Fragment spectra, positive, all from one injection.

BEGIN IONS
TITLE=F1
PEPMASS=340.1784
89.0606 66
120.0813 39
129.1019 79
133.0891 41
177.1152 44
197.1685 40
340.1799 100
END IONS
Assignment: Tentative composition C14H30NO6S+. A better scan would help confirm this. RT 207 s.
Fragment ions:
340.1799: C14H30NO6S+ (precursor)
177.1152: C11H15NO+•
133.0891: C9H11N+•
120.0813: C8H10N+
89.0606: C4H9O2+

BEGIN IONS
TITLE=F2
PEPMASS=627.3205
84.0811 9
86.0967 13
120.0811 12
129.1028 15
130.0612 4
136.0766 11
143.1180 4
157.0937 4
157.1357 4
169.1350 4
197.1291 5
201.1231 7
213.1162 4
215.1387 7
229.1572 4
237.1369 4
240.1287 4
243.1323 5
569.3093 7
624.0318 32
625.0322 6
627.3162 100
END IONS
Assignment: Low-mass fragments fit 136.0766 C8H10NO+, 129.1028 C6H13N2O+, 120.0811 C8H10N+, 86.0967 C5H12N+, 84.0811 C5H10N+. No confident formula. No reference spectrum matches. RT 206 s.

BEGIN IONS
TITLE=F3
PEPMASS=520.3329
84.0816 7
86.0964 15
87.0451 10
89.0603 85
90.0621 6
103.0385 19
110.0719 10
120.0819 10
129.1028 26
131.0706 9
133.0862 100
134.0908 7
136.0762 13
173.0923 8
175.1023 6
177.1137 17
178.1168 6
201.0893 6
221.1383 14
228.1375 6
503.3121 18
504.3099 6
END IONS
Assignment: Likely undecaethylene glycol, OCCOCCOCCOCCOCCOCCOCCOCCOCCOCCOCCO (C22H46O12, [M+NH4]+). Class: Organooxygen compounds. RT 193 s.
Fragment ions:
221.1383: C10H21O5+ (*CCOCCOCCOCCOCCO)
133.0862: C6H13O3+ (*CCOCCOCCO)
131.0706: C6H11O3+
103.0385: C4H7O3+
89.0603: C4H9O2+ (*CCOCCO)
87.0451: C4H7O2+
Structure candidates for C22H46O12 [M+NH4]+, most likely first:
undecaethylene glycol, OCCOCCOCCOCCOCCOCCOCCOCCOCCOCCOCCO: 89%
none of these: 11%

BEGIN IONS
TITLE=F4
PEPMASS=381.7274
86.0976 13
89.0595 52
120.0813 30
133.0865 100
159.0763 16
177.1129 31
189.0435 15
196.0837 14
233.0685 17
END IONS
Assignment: Low-mass fragments fit 159.0763 C6H11N2O3+, 133.0865 C6H13O3+, 120.0813 C8H10N+, 89.0595 C4H9O2+. No confident formula. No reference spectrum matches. RT 216 s.

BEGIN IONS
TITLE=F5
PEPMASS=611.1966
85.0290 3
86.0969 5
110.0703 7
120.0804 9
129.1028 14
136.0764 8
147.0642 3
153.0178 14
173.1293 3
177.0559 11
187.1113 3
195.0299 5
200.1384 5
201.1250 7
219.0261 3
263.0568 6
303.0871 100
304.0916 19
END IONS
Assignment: Low-mass fragments fit 136.0764 C8H10NO+, 129.1028 C6H13N2O+, 120.0804 C8H10N+, 86.0969 C5H12N+. No confident formula. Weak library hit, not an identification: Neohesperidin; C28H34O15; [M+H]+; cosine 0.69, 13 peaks. RT 213 s.

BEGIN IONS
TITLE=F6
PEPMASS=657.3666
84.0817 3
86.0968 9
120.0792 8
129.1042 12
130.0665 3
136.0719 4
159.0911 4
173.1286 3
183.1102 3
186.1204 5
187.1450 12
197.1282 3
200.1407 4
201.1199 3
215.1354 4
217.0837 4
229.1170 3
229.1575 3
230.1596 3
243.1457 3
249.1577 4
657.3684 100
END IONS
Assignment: Low-mass fragments fit 86.0968 C5H12N+, 84.0817 C5H10N+. No confident formula. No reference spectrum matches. RT 209 s.

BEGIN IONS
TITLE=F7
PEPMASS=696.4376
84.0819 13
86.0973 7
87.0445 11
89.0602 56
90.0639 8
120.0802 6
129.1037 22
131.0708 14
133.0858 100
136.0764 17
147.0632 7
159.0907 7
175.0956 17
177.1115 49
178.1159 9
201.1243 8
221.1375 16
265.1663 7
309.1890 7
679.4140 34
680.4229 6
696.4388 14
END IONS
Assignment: [M+NH4]+ of C30H62O16; best candidate, uncertain: HO-PEG15-OH, OCCOCCOCCOCCOCCOCCOCCOCCOCCOCCOCCOCCOCCOCCOCCO. A better scan would help confirm this. RT 212 s.
Fragment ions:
696.4388: C30H66NO16+ (precursor)
679.4140: C30H63O16+ (NH3 lost)
265.1663: C12H25O6+
133.0858: C6H13O3+
131.0708: C6H11O3+
89.0602: C4H9O2+
87.0445: C4H7O2+
Structure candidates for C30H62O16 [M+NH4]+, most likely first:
HO-PEG15-OH, OCCOCCOCCOCCOCCOCCOCCOCCOCCOCCOCCOCCOCCOCCOCCO: 69%
none of these: 31%

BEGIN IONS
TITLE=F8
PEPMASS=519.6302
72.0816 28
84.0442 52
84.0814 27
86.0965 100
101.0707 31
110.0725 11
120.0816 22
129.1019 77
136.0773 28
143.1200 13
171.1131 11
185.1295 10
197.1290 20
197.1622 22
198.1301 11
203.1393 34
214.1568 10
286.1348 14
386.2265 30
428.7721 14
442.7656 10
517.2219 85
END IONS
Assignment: Low-mass fragments fit 171.1131 C8H15N2O2+, 120.0816 C8H10N+, 101.0707 C4H9N2O+, 86.0965 C5H12N+, 84.0814 C5H10N+, 84.0442 C4H6NO+, 72.0816 C4H10N+. No confident formula. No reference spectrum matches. RT 187 s.

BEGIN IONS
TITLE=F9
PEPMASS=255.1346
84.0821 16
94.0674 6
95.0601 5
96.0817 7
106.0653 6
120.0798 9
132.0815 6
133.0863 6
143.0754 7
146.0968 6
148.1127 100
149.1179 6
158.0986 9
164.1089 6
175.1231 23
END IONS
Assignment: C12H19N2O4+; most likely C12H18N2O4 as [M+H]+. No structure assigned. RT 43 s.
Fragment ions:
175.1231: C11H15N2+ (CH4O4 lost)
148.1127: C10H14N+
146.0968: C10H12N+
133.0863: C6H13O3+
132.0815: C9H10N+
106.0653: C7H8N+
96.0817: C6H10N+
95.0601: C5H7N2+
Structure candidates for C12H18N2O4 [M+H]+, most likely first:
pyrraline, NC(CCCCn1c(C=O)ccc1CO)C(=O)O: 30%
none of these: 70%

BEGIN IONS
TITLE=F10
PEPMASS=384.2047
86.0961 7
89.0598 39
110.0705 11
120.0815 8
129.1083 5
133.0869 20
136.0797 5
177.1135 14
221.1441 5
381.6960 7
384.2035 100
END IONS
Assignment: Low-mass fragments fit 133.0869 C6H13O3+, 120.0815 C8H10N+, 89.0598 C4H9O2+, 86.0961 C5H12N+. No confident formula. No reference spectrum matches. RT 215 s.

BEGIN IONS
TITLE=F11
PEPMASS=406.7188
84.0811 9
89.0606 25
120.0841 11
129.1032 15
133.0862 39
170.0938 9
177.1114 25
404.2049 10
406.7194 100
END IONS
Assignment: Low-mass fragments fit 133.0862 C6H13O3+, 129.1032 C6H13N2O+, 89.0606 C4H9O2+, 84.0811 C5H10N+. No confident formula. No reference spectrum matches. RT 220 s.

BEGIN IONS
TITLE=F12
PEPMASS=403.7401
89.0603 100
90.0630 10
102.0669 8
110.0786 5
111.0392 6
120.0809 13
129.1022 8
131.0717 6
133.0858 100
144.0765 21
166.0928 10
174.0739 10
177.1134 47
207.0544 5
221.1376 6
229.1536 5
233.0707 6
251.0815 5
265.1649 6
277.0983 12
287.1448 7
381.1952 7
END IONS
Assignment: Low-mass fragments fit 144.0765 C5H10N3O2+, 120.0809 C8H10N+, 89.0603 C4H9O2+. No confident formula. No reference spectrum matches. RT 218 s.

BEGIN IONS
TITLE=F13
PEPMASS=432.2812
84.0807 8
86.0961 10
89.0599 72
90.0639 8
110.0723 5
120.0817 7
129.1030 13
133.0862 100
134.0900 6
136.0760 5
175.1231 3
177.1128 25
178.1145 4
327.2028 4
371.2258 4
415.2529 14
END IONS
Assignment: Likely Nonaethylene glycol, OCCOCCOCCOCCOCCOCCOCCOCCOCCO (C18H38O10, [M+NH4]+). Class: Organooxygen compounds. RT 176 s.
Fragment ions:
415.2529: C18H39O10+ (NH3 lost)
177.1128: C8H17O4+ (*CCOCCOCCOCCO)
133.0862: C6H13O3+ (*CCOCCOCCO)
89.0599: C4H9O2+ (*CCOCCO)
Structure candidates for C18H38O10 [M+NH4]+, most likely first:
Nonaethylene glycol, OCCOCCOCCOCCOCCOCCOCCOCCOCCO: 84%
none of these: 16%

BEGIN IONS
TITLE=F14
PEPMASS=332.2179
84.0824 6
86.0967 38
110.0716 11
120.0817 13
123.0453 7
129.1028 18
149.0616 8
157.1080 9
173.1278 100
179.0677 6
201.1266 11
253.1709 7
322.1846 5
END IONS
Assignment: Tentative composition C15H30N3O5+. A better scan would help confirm this. RT 173 s.

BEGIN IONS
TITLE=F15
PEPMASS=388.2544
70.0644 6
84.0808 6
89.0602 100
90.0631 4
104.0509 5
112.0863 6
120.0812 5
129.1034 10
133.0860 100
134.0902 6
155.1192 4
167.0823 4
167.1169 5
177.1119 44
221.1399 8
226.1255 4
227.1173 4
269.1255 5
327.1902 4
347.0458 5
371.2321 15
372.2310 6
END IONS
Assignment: Likely Octaethylene glycol, OCCOCCOCCOCCOCCOCCOCCOCCO (C16H34O9, [M+NH4]+). Class: Organooxygen compounds. A better scan would help confirm this. RT 166 s.
Fragment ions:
177.1119: C8H17O4+ (*CCOCCOCCOCCO)
133.0860: C6H13O3+ (*CCOCCOCCO)
89.0602: C4H9O2+ (*CCOCCO)
Structure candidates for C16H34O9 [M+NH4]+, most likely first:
Octaethylene glycol, OCCOCCOCCOCCOCCOCCOCCOCCO: 82%
none of these: 18%

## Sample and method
Species: Homo sapiens
Mass spectrometer: maXis
Preparation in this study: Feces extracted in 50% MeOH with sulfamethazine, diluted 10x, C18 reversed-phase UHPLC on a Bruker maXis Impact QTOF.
Treatment: with buffer
Material: feces
Clinical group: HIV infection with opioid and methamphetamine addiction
Extract: 50% methanol
Method: C18 RP-UHPLC, Bruker maXis Impact
Dataset: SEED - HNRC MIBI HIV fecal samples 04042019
